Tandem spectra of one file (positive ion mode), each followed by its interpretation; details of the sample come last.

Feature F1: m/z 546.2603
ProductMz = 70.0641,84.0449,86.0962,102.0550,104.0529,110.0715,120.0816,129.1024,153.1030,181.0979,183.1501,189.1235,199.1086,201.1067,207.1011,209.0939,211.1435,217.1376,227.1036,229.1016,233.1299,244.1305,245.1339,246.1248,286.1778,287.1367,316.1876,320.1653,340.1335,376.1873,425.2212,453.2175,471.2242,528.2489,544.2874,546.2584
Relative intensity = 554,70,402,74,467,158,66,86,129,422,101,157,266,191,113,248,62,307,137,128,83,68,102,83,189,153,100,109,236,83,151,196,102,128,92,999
annotation = -,C4H6NO+,C5H12N+,C4H8NO2+,C4H10NS+,C5H8N3+,C8H10N+,C6H13N2O+,C8H13N2O+,C9H13N2O2+,-,C8H17N2O3+,C9H15N2O3+,C9H17N2OS+,-,C10H13N2O3+,C9H17N5O+•,C10H21N2OS+,C10H15N2O4+,-,C13H17N2O2+,C10H18N3O4+,-,C13H16N3O2+,C13H24N3O4+,C11H19N4O5+,-,-,C15H22N3O4S+,-,-,C21H33N4O5S+ (loss of C2H7NO3),-,C23H38N5O7S+ (loss of H2O),-,C23H40N5O8S+ precursor
Interpretation: Likely formula C23H39N5O8S ([M+H]+, ion C23H40N5O8S+). Class: Polypeptides. It comes off at 214 s.

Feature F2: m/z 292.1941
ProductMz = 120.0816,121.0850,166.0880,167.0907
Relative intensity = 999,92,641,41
annotation = C8H10N+ phenylalanine immonium,-,C9H12NO2+,-
Interpretation: [M+H]+ of C17H25NO3, probably Phe-C8:0, CCCCCCCC(=O)NC(Cc1ccccc1)C(=O)O. Class: Carboxylic acids and derivatives. It comes off at 589 s.
Chance of each structure for C17H25NO3 [M+H]+: Phe-C8:0, CCCCCCCC(=O)NC(Cc1ccccc1)C(=O)O (0.71); not listed (0.29)

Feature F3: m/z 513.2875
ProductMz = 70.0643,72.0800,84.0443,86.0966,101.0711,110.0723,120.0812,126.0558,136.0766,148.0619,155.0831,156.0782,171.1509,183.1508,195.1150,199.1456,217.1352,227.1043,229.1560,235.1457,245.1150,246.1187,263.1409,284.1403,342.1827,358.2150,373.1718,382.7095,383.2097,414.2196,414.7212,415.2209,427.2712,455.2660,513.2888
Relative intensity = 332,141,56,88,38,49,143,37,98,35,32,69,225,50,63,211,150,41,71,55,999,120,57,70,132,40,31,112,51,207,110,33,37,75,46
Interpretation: Small ions: 171.1509 C9H19N2O+, 120.0812 C8H10N+, 86.0966 C5H12N+, 84.0443 C4H6NO+, 72.0800 C4H10N+, 70.0643 C4H8N+. Commonly read as 70.0643 (proline immonium), though other structures fit. No confident formula. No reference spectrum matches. It comes off at 313 s.

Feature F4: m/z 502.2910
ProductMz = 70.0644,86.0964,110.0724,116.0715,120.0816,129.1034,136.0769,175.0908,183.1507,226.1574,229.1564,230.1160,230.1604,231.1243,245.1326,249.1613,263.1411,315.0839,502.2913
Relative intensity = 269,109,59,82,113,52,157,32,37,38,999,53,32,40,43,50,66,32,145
annotation = C4H8N+,C5H12N+,C5H8N3+,C5H10NO2+,C8H10N+,C6H13N2O+,C8H10NO+,-,-,-,-,-,-,-,C19H17+,C14H21N2O2+,C14H19N2O3+,-,C22H40N5O8+ precursor
Interpretation: Ion formula probably C22H40N5O8+. The call may need more than this one scan. It comes off at 270 s.

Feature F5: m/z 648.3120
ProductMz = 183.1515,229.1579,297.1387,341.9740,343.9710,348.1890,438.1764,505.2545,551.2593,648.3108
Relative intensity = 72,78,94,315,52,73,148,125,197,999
annotation = -,-,-,-,-,-,-,C25H34N6NaO4+,C26H36N6NaO6+ (loss of C5H7NO),C31H43N7NaO7+ precursor
Interpretation: Likely formula C31H43N7O7 ([M+Na]+, ion C31H43N7NaO7+). Class: Polypeptides. It comes off at 505 s.

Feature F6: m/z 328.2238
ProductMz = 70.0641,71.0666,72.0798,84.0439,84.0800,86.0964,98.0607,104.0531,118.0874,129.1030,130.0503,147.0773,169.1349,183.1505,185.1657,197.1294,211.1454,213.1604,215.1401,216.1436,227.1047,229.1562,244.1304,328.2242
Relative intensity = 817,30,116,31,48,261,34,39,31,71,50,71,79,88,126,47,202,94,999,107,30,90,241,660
annotation = -,-,-,-,-,C5H12N+,-,-,-,C6H13N2O+,C5H8NO3+,C5H11N2O3+,C9H17N2O+,-,C10H21N2O+,C10H17N2O2+,C11H19N2O2+,C11H21N2O2+,C10H19N2O3+,-,-,-,C10H18N3O4+ (loss of C6H12),C16H30N3O4+ precursor
Interpretation: Likely formula C16H29N3O4 ([M+H]+, ion C16H30N3O4+). It comes off at 193 s.
Chance of each structure for C16H29N3O4 [M+H]+: Ile-Pro-Val, CCC(C)C(N)C(=O)N1CCCC1C(=O)NC(C(=O)O)C(C)C (0.13); Leu-Pro-Val, CC(C)CC(N)C(=O)N1CCCC1C(=O)NC(C(=O)O)C(C)C (0.03); not listed (0.84)

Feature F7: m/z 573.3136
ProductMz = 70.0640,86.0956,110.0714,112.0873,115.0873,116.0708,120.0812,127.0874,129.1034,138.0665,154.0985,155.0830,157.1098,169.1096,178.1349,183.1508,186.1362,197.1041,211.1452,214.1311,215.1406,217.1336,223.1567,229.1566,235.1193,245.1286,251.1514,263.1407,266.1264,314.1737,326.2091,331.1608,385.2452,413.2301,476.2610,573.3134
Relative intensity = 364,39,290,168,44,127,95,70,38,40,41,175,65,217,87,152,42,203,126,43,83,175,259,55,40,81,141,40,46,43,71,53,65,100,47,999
annotation = -,-,C5H8N3+,C5H10N3+,C5H11N2O+,C5H10NO2+,C8H10N+,C6H11N2O+,C6H13N2O+,C6H8N3O+,C7H12N3O+,C7H11N2O2+,C6H13N4O+,C7H13N4O+,C10H16N3+,-,C7H16N5O+,-,C11H19N2O2+,C8H16N5O2+,C10H19N2O3+,-,-,-,-,-,-,C14H19N2O3+,C11H16N5O3+,-,-,-,-,-,C22H34N7O5+ (loss of C5H7NO),C27H41N8O6+ precursor
Interpretation: The ion is C27H41N8O6+. Class: Polypeptides. It comes off at 208 s.

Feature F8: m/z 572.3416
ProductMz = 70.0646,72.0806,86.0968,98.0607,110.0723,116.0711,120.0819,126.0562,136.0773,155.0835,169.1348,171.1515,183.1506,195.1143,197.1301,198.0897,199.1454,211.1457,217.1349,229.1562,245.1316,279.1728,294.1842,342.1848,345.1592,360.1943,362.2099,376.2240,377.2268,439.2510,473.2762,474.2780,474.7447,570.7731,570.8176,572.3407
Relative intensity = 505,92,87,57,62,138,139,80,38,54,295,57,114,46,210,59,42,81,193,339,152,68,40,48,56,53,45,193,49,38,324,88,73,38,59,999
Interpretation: Small ions: 136.0773 C8H10NO+, 126.0562 C6H8NO2+, 120.0819 C8H10N+, 116.0711 C5H10NO2+, 86.0968 C5H12N+, 72.0806 C4H10N+, 70.0646 C4H8N+. Commonly read as 120.0819 (phenylalanine immonium), 86.0968 (leucine or isoleucine immonium), 70.0646 (proline immonium), though other structures fit. No confident formula. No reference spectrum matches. It comes off at 355 s.

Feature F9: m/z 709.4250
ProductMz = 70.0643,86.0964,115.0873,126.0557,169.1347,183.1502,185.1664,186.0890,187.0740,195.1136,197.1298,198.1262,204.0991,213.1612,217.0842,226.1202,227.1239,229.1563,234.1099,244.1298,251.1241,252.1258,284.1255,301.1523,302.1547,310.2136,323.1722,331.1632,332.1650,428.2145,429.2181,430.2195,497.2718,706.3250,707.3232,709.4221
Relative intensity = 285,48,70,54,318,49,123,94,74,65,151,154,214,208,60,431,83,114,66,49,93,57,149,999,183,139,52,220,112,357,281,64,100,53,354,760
annotation = C4H8N+,C5H12N+,C5H11N2O+,C6H8NO2+,C9H17N2O+,-,C10H21N2O+,C7H12N3O3+,C8H7N6+,C10H15N2O2+,C10H17N2O2+,-,-,C11H21N2O2+,-,C10H16N3O3+,-,-,-,C10H18N3O4+,-,-,-,-,-,C16H28N3O3+,-,-,-,-,C22H29N4O5+,-,-,-,-,C33H57N8O9+ precursor
Interpretation: Likely formula C33H56N8O9 ([M+H]+, ion C33H57N8O9+). Class: Polypeptides. It comes off at 263 s.

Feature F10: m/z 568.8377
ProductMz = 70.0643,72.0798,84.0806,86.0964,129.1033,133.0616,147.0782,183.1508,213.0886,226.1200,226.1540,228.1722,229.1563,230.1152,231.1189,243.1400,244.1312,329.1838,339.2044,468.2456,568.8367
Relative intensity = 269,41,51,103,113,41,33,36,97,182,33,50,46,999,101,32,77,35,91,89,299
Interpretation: Small ions: 86.0964 C5H12N+, 84.0806 C5H10N+, 70.0643 C4H8N+. Commonly read as 70.0643 (proline immonium), though other structures fit. No confident formula. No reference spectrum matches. It comes off at 242 s.

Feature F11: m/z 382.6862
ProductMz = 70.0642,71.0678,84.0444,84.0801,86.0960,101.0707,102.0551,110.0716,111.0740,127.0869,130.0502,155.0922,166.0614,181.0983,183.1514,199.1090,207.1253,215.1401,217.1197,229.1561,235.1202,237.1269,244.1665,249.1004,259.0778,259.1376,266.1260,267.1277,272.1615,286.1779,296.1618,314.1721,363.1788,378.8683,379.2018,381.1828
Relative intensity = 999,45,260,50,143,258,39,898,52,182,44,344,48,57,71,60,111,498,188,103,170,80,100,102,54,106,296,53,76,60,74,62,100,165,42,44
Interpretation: Small ions: 101.0707 C4H9N2O+, 86.0960 C5H12N+, 84.0444 C4H6NO+. Commonly read as 84.0444 (glutamate or glutamine fragment), though other structures fit. No confident formula. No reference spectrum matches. It comes off at 134 s.

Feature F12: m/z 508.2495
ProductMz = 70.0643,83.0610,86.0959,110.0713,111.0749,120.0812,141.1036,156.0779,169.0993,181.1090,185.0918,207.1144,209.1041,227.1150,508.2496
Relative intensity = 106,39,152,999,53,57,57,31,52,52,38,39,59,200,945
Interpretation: Small ions: 141.1036 C7H13N2O+, 120.0812 C8H10N+, 110.0713 C5H8N3+, 86.0959 C5H12N+. Commonly read as 110.0713 (histidine immonium), 86.0959 (leucine or isoleucine immonium), though other structures fit. No confident formula. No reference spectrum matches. It comes off at 137 s.

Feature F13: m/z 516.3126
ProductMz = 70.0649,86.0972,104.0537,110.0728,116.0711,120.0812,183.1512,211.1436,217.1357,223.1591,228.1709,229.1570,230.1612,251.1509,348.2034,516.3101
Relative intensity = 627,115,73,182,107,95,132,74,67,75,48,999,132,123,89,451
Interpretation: Small ions: 120.0812 C8H10N+, 116.0711 C5H10NO2+, 86.0972 C5H12N+, 70.0649 C4H8N+. Commonly read as 70.0649 (proline immonium), though other structures fit. No confident formula. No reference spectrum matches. It comes off at 430 s.

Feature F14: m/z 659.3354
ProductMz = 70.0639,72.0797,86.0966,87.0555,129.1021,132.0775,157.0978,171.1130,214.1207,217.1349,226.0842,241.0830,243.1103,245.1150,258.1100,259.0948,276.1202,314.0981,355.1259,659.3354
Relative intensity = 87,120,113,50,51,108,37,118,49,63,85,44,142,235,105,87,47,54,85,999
annotation = -,-,C5H12N+,C3H7N2O+,C6H13N2O+,C4H10N3O2+,C7H13N2O2+,C8H15N2O2+,C9H16N3O3+,C13H17N2O+,-,-,-,-,-,-,-,-,-,C27H47N8O11+ precursor
Interpretation: Likely formula C27H46N8O11 ([M+H]+, ion C27H47N8O11+). It comes off at 102 s.

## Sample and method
Organism or sample type: Burkholderia
Acquired on: impact
Sample: strain: Burkholderia cenocepacia J2315; time: 48 h; medium: LB; extract: solid-phase extraction
Title: Burkholderia trimethoprim LB
Repository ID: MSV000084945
